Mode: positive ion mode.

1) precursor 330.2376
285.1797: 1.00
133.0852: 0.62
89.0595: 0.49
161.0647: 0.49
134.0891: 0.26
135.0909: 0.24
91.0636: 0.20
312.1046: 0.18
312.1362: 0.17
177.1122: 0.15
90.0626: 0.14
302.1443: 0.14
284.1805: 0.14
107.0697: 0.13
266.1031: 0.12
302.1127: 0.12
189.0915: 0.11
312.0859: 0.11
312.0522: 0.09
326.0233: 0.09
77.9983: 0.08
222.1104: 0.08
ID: Mass differences fit C2H7N to 285.1797. Low-mass fragments fit 107.0697 C4H11O3+, 89.0595 C4H9O2+. Commonly read as 89.0595 (polyethylene glycol unit), though other structures fit. Eluted at 156 s.

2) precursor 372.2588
101.0593: 1.00 C5H9O2+
89.0593: 0.96 C4H9O2+
133.0856: 0.81
145.0856: 0.76 C7H13O3+
327.2007: 0.59 C14H31O8+ (loss of C2H7N)
163.0961: 0.47 C7H15O4+
207.1222: 0.22
103.0748: 0.21 C5H11O2+
147.1012: 0.19 C7H15O3+
99.0436: 0.17 C5H7O2+
107.0698: 0.16 C4H11O3+
151.0960: 0.15 C6H15O4+
251.1481: 0.13
159.1010: 0.11 C8H15O3+
119.0698: 0.11 C5H11O3+
134.0891: 0.10
269.1586: 0.10 C11H25O7+ (loss of C5H13NO)
90.0627: 0.09
239.1481: 0.09 C10H23O6+ (loss of C6H15NO2)
87.0436: 0.08 C4H7O2+
328.2022: 0.08
59.0488: 0.08 C3H7O+
ID: C16H38NO8+; most likely C16H34O8 as [M+NH4]+. No structure assigned. Eluted at 170 s.

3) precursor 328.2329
133.0855: 1.00
283.1744: 0.82 C12H27O7+ (loss of C2H7N)
89.0593: 0.75 C4H9O2+
177.1117: 0.33 C8H17O4+ (loss of C6H17NO3)
239.1485: 0.09 C10H23O6+ (loss of C4H11NO)
195.1222: 0.08 C8H19O5+ (loss of C6H15NO2)
284.1778: 0.07
134.0887: 0.04
107.0697: 0.04 C4H11O3+
151.0960: 0.04 C6H15O4+ (loss of C8H19NO3)
90.0625: 0.02
328.2329: 0.02 C14H34NO7+ precursor
221.1375: 0.02
178.1150: 0.02
130.0858: 0.01
87.0438: 0.01
149.1171: 0.01
ID: C14H34NO7+; most likely C14H30O7 as [M+NH4]+. No structure assigned. Class: Organooxygen compounds. Eluted at 159 s.
Candidates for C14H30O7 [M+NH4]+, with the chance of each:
  CCOCCOCCOCCOCCOCCOCCO (0.61)
  not listed (0.39)

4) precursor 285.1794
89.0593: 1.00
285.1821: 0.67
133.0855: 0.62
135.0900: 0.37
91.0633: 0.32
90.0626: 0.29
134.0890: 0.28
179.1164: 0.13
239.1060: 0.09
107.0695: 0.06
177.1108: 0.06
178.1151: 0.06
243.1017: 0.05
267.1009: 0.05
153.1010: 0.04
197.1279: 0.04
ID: Low-mass fragments fit 107.0695 C4H11O3+, 89.0593 C4H9O2+. Commonly read as 89.0593 (polyethylene glycol unit), though other structures fit. Eluted at 158 s.

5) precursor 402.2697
202.1068: 1.00 C9H16NO4+
123.1164: 0.25 C9H15+
133.0855: 0.15
384.1514: 0.08
89.0592: 0.08 C4H9O2+
162.0750: 0.08 C6H12NO4+
101.0591: 0.05 C5H9O2+
177.1125: 0.05 C8H17O4+
239.1490: 0.05 C10H23O6+ (loss of C7H17NO3)
195.1214: 0.04 C8H19O5+
357.2095: 0.04
228.1216: 0.04
145.0849: 0.04
384.1127: 0.03
145.0484: 0.03
356.1519: 0.03
284.1832: 0.03
207.1220: 0.02
368.1180: 0.02
342.1058: 0.02
151.0950: 0.02
342.1396: 0.01
ID: Best ion formula, uncertain: C17H40NO9+. A better scan would help confirm this. Eluted at 164 s.

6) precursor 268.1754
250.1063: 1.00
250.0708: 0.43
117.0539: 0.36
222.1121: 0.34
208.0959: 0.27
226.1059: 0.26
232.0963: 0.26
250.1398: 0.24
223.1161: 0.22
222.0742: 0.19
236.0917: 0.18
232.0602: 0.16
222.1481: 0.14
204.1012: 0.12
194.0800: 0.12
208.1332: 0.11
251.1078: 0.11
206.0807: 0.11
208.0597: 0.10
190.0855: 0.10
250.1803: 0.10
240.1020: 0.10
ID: The ion is C11H26NO6+. A better scan would help confirm this. Eluted at 154 s.

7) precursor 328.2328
133.0856: 1.00
283.1746: 0.87 C12H27O7+ (loss of C2H7N)
89.0593: 0.77 C4H9O2+
177.1118: 0.34 C8H17O4+ (loss of C6H17NO3)
103.0386: 0.10 C4H7O3+
239.1483: 0.09 C10H23O6+ (loss of C4H11NO)
195.1224: 0.08 C8H19O5+ (loss of C6H15NO2)
107.0698: 0.06 C4H11O3+
134.0889: 0.06
151.0961: 0.04 C6H15O4+ (loss of C8H19NO3)
284.1777: 0.04
90.0628: 0.02
221.1380: 0.02
87.0436: 0.02
310.1277: 0.02
265.1279: 0.02
163.0959: 0.02
103.0751: 0.02
131.0699: 0.02
178.1154: 0.01
310.0901: 0.01
130.0856: 0.01
ID: C14H34NO7+; most likely C14H30O7 as [M+NH4]+. No structure assigned. Class: Organooxygen compounds. Eluted at 160 s.
Candidates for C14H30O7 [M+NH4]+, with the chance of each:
  CCOCCOCCOCCOCCOCCOCCO (0.61)
  not listed (0.39)

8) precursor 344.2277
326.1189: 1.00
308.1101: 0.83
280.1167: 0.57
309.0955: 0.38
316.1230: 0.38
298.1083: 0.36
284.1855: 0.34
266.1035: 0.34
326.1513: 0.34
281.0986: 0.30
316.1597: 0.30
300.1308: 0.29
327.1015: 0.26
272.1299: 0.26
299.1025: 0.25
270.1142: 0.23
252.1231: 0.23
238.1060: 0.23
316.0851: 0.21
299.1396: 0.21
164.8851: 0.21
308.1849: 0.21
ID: The ion is C14H34NO8+. A better scan would help confirm this. Eluted at 170 s.

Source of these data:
Source given for the study: environmental samples
MS platform: LTQ Orbitrap Elite
Extract: PPL solid-phase extraction
Material: seawater or river water
Setting: surf zone
Method: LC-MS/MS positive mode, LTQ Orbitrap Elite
Latitude and longitude as deposited: 32.58 N, 117.13 W
Site: Imperial Beach
Title: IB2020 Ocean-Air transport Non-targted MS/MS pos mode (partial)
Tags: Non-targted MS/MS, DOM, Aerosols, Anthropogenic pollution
